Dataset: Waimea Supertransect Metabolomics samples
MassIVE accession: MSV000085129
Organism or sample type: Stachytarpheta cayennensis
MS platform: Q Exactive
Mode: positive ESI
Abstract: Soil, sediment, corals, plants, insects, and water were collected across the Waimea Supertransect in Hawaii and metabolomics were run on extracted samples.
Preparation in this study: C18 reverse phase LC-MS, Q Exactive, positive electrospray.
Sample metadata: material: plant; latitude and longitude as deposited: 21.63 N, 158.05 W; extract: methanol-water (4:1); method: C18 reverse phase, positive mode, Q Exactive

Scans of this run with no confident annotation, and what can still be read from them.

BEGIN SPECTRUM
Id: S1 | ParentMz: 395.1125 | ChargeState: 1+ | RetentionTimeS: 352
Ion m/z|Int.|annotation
189.0549|100|C11H9O3+
191.0701|69|C11H11O3+
159.0441|34|C10H7O2+
303.0668|9|C19H11O4+ (loss of C3H8O3)
249.0788|9|
395.1148|7|C22H19O7+ precursor
211.2445|7|
81.0706|7|C6H9+
143.8199|6|
236.2857|6|
264.7721|6|
131.0500|6|C9H7O+
324.1740|5|
118.8913|5|
316.1453|5|
169.1248|5|
105.9523|5|
END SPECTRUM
Best ion formula, uncertain: C22H19O7+.
Ranked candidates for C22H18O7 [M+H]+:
COC1CC(=O)c2cccc3c2C12Oc1cccc4c1C(O3)(O2)C(OC)CC4=O (in silico): 10%
none of these: 90%

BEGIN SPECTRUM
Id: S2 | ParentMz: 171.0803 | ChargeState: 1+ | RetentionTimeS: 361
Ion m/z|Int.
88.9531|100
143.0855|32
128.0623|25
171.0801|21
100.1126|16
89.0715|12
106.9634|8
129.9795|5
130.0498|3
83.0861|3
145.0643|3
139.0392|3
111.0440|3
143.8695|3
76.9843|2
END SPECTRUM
The ion is C12H11O+. A better scan would help confirm this. Some main peaks are unassigned, so the spectrum may be mixed.

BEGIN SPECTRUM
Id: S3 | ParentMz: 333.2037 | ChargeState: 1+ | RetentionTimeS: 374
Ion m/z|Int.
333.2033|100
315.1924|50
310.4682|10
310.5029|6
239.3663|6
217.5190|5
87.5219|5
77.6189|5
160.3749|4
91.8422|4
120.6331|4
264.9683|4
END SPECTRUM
The ion is C18H30NaO4+. Another ion of the same compound would help confirm this.

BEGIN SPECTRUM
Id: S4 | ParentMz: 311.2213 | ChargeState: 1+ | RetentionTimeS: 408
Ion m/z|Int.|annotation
293.2108|100|
95.0860|85|C7H11+
151.1118|78|C10H15O+
99.0809|77|C6H11O+
155.1068|73|C9H15O2+
195.1378|55|C12H19O2+
109.1016|37|C8H13+
119.0858|36|C9H11+
137.0961|32|C9H13O+
93.0705|30|C7H9+
275.2002|28|C18H27O2+ (loss of 2 H2O)
81.0705|24|C6H9+
99.0449|23|C5H7O2+
177.1274|20|C12H17O+
167.1435|19|C11H19O+
133.1014|18|C10H13+
159.1170|16|C12H15+
149.1327|16|C11H17+
83.0497|16|C5H7O+
91.0547|15|C7H7+
123.0807|14|C8H11O+
79.0548|13|C6H7+
121.1014|12|C9H13+
107.0861|11|C8H11+
85.0655|10|C5H9O+
95.0498|10|C6H7O+
135.1172|10|C10H15+
105.0704|9|C8H9+
229.1961|9|C17H25+ (loss of CH6O4)
131.0860|8|C10H11+
247.2067|8|C17H27O+ (loss of CH2O2 + H2O)
251.2005|8|C16H27O2+ (loss of C2H4O2)
161.0963|7|C11H13O+
293.2409|7|
85.0289|7|C4H5O2+
113.0595|7|C6H9O2+
END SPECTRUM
The ion is C18H31O4+.

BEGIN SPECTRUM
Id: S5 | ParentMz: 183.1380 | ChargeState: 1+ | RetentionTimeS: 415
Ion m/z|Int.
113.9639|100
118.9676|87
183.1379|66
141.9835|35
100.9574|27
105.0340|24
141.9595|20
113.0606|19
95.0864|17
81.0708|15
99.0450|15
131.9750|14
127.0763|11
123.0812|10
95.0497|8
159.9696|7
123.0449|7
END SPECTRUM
Best ion formula, uncertain: C11H19O2+. Another ion of the same compound would help confirm this. Some main peaks are unassigned, so the spectrum may be mixed.

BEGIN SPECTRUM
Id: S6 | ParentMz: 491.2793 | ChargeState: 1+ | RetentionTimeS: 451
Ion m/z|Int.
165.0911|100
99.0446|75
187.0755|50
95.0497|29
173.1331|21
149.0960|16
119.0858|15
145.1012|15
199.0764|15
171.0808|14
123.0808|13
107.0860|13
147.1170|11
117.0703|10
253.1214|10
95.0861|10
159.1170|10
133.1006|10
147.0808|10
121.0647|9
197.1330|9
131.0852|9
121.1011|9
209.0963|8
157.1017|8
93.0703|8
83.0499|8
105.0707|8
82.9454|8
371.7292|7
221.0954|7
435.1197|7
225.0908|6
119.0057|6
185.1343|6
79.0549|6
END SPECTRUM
Formula candidates: C31H39O5+, score 0.84. Assuming C31H39O5+: main product ions: 225.0908 C15H13O2+, 209.0963 C15H13O+, 199.0764 C13H11O2+, 197.1330 C15H17+, 187.0755 C12H11O2+, 173.1331 C13H17+, 171.0808 C12H11O+, 165.0911 C10H13O2+, 159.1170 C12H15+, 157.1017 C12H13+, 149.0960 C10H13O+, 147.1170 C11H15+, 147.0808 C10H11O+, 145.1012 C11H13+, 133.1006 C10H13+, 131.0852 C10H11+, 123.0808 C8H11O+, 121.1011 C9H13+, 121.0647 C8H9O+, 119.0858 C9H11+, 117.0703 C9H9+, 107.0860 C8H11+, 105.0707 C8H9+, 99.0446 C5H7O2+, 95.0861 C7H11+, 95.0497 C6H7O+, 93.0703 C7H9+, 83.0499 C5H7O+, 79.0549 C6H7+.

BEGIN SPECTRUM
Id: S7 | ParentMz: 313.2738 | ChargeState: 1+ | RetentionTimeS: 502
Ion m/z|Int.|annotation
313.2734|100|C19H37O3+ precursor
95.0861|36|C7H11+
85.1018|22|C6H13+
81.0706|20|C6H9+
109.1016|15|C8H13+
83.0861|10|C6H11+
97.1019|7|C7H13+
257.2468|7|
123.1169|6|C9H15+
165.1648|5|C12H21+
89.0605|4|
136.0476|4|
111.1171|4|C8H15+
107.9081|3|
103.0755|3|C5H11O2+
END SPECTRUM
Tentatively the lipid MG 16:0 (C19H38O4, [M+H-H2O]+).
